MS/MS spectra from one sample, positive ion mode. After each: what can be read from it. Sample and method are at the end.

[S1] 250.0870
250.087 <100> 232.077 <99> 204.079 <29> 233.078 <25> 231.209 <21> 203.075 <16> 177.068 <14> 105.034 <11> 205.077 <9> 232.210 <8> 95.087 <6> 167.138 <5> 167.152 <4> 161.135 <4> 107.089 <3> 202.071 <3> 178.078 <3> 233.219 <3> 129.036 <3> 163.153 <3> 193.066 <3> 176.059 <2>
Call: Tentative composition C16H12NO2+. This scan alone may not settle the call. Confidence 0.85. It comes off at 7.3 min.
Assigned peaks: 250.087 = C16H12NO2+ precursor; 232.077 = C16H10NO+ loss of H2O; 204.079 = C15H10N+ loss of CH2O2; 177.068 = C14H9+ loss of C2H3NO2; 105.034 = C7H5O+ loss of C9H7NO

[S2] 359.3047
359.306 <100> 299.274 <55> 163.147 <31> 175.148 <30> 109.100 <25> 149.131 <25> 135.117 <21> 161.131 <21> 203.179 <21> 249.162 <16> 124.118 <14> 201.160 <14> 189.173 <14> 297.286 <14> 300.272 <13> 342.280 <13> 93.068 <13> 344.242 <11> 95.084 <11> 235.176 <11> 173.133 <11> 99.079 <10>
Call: Tentative composition C23H39N2O+. This scan alone may not settle the call. Confidence 0.75. It comes off at 6.4 min.
Assigned peaks: 359.306 = C23H39N2O+ precursor; 342.280 = C23H36NO+ loss of NH3; 299.274 = C22H35+ loss of CH4N2O; 203.179 = C15H23+ loss of C8H16N2O; 175.148 = C13H19+ loss of C10H20N2O; 173.133 = C13H17+ loss of C10H22N2O; 163.147 = C12H19+ loss of C11H20N2O; 161.131 = C12H17+ loss of C11H22N2O; 149.131 = C11H17+; 135.117 = C10H15+; 95.084 = C7H11+

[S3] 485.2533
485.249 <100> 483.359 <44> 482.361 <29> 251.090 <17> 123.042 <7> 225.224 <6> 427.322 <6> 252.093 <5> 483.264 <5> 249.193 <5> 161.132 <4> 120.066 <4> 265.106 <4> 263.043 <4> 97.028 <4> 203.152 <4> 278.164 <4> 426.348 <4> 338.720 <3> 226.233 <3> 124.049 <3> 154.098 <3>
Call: Small ions: 161.132 C12H17+, 120.066 C4H10NO3+. No confident formula. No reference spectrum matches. It comes off at 7.3 min.

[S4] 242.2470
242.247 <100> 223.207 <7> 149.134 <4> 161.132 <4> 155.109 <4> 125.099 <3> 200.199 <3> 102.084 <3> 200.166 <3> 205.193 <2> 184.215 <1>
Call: Tentative composition C15H32NO+. This scan alone may not settle the call. It comes off at 6.7 min.

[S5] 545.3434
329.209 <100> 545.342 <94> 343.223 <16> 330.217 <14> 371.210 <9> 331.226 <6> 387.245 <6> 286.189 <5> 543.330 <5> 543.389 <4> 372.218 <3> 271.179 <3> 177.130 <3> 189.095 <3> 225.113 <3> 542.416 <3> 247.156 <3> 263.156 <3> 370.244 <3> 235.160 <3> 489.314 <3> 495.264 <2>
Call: Formula candidates: C28H53N2O4S2+ (score 0.10, explains 93%). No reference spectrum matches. It comes off at 6.7 min.

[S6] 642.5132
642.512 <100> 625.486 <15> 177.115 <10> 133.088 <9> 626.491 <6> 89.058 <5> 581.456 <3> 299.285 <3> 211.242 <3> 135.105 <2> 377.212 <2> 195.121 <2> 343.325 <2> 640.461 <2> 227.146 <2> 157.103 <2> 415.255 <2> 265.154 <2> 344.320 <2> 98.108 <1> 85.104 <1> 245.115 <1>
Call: Tentative composition C33H72NO10+. Confidence 0.59. It comes off at 7.6 min.
Assigned peaks: 642.512 = C33H72NO10+ precursor; 625.486 = C33H69O10+ loss of NH3; 415.255 = C18H39O10+; 245.115 = C15H17O3+; 211.242 = C15H31+; 195.121 = C8H19O5+

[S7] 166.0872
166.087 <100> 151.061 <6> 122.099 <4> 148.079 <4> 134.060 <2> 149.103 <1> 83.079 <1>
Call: Tentative composition C9H12NO2+. Possibly formed in the source. It comes off at 7.2 min.

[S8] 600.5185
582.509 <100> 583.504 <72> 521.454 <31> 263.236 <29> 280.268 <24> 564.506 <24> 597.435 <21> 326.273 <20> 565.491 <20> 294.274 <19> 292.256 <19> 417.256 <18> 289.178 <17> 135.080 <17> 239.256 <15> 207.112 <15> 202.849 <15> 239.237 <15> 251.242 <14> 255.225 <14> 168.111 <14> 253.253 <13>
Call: Tentative composition C35H70NO6+. Much of the strong signal is not assigned to this ion. It comes off at 8.1 min.

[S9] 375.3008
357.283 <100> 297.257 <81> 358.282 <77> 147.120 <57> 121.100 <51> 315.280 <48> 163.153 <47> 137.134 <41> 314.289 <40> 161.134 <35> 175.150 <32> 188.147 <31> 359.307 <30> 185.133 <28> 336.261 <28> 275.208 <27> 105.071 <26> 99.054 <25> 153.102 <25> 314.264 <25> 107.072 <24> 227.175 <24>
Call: Mass differences fit C2H4O2 to 315.280. Small ions: 105.071 C8H9+. No confident formula. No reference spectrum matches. It comes off at 6.8 min.

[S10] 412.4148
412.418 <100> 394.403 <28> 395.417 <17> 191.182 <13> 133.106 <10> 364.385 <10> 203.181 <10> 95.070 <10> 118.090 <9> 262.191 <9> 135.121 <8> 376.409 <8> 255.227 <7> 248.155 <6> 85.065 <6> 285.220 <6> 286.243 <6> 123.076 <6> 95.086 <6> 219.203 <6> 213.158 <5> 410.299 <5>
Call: Tentative composition C26H54NO2+. It comes off at 8.1 min.

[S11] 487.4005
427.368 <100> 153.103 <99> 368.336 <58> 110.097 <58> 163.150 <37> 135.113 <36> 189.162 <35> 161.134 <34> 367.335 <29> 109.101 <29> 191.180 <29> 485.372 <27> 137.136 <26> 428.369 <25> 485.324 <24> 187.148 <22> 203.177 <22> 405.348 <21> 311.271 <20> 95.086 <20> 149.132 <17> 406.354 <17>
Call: Small ions: 110.097 C7H12N+, 95.086 C7H11+. No confident formula. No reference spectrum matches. It comes off at 7.4 min.

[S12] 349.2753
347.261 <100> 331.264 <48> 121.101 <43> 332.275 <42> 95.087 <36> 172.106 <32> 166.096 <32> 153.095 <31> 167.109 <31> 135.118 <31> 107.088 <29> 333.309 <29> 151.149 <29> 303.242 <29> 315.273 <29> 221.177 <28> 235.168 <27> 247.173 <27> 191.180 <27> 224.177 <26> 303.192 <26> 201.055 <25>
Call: Mass differences fit H2O to 331.264. Small ions: 151.149 C11H19+, 121.101 C9H13+. No confident formula. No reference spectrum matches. It comes off at 7.0 min.

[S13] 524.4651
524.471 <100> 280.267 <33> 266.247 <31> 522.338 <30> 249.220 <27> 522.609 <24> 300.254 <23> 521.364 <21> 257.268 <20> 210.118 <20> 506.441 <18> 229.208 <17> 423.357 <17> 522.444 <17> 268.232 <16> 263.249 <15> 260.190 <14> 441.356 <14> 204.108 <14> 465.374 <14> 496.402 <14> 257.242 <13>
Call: Tentative composition C32H62NO4+. This scan alone may not settle the call. Much of the strong signal is not assigned to this ion. It comes off at 8.2 min.

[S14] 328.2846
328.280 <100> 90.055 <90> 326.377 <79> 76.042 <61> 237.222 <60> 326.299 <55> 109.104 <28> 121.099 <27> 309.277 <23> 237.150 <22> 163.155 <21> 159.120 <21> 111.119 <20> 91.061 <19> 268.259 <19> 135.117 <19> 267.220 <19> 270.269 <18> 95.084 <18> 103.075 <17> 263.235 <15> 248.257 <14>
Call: Mass differences fit C3H9NO2 to 237.222. Small ions: 90.055 C3H8NO2+. No confident formula. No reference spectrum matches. It comes off at 7.0 min.

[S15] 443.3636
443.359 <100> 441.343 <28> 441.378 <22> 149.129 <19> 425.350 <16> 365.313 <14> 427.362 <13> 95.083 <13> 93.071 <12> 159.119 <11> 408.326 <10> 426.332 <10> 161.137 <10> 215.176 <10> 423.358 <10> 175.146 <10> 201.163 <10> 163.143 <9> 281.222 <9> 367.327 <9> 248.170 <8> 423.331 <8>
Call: Tentative composition C28H47N2O2+. It comes off at 7.8 min.

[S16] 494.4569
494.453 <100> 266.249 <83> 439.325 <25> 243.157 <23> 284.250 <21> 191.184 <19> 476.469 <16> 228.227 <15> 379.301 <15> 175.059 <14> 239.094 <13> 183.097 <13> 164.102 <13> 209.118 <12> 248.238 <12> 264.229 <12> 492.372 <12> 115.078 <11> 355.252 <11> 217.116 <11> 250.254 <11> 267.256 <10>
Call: Tentative composition C31H60NO3+. It comes off at 8.2 min.

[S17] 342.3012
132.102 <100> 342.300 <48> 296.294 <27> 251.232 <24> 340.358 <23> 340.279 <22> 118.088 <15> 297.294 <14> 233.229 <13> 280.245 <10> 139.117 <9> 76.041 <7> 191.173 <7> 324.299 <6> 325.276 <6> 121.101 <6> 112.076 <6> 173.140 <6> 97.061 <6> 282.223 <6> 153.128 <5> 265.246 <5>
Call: Likely formula C20H39NO3 ([M+H]+, ion C20H40NO3+). Likely class: Carboxylic acids and derivatives. Confidence 0.82. It comes off at 7.0 min.
Assigned peaks: 342.300 = C20H40NO3+ precursor; 296.294 = C19H38NO+ loss of CH2O2; 153.128 = C10H17O+ loss of C10H23NO2; 132.102 = C6H14NO2+; 121.101 = C9H13+; 112.076 = C6H10NO+

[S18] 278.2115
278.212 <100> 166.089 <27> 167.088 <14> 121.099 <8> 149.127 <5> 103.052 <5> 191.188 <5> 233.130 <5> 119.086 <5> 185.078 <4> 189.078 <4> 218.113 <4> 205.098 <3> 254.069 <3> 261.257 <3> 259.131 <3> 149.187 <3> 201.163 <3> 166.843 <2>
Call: Tentative composition C17H28NO2+. It comes off at 8.0 min.

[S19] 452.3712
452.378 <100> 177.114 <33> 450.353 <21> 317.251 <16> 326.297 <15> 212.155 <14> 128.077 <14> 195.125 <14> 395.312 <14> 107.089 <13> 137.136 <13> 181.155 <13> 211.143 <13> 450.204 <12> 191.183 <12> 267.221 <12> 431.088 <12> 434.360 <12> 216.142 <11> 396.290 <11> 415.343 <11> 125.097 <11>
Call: Mass differences fit H2O to 434.360. Small ions: 125.097 C8H13O+. No confident formula. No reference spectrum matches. It comes off at 6.7 min.

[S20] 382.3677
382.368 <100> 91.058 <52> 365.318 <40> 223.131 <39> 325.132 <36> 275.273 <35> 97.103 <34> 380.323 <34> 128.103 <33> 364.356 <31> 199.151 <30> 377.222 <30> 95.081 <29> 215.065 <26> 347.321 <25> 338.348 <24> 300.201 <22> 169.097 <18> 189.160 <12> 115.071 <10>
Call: Tentative composition C24H48NO2+. Much of the strong signal is not assigned to this ion. It comes off at 8.2 min.

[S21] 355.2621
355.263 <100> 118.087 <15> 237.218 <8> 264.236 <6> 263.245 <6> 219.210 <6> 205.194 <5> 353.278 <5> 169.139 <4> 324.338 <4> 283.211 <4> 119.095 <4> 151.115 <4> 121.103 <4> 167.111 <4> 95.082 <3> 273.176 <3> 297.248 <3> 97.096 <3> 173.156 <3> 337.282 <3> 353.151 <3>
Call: Tentative composition C24H35O2+. This spectrum alone may not be enough to confirm it. It comes off at 7.0 min.

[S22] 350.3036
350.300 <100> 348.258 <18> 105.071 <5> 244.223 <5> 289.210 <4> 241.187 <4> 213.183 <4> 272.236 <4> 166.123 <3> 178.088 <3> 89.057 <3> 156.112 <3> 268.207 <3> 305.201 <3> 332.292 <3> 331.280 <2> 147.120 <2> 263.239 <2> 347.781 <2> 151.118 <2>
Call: Ion formula C20H41NNaO2+; adduct and structure open. Another ion of the same compound would help confirm this. It comes off at 7.5 min.

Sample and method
Species: Homo sapiens
Mass spectrometer: maXis
Preparation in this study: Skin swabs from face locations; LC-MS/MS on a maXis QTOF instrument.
Sample metadata: treatment: Colgate facial cleanser; time: day 14, 0 hours after use; material: facial skin swab
Title: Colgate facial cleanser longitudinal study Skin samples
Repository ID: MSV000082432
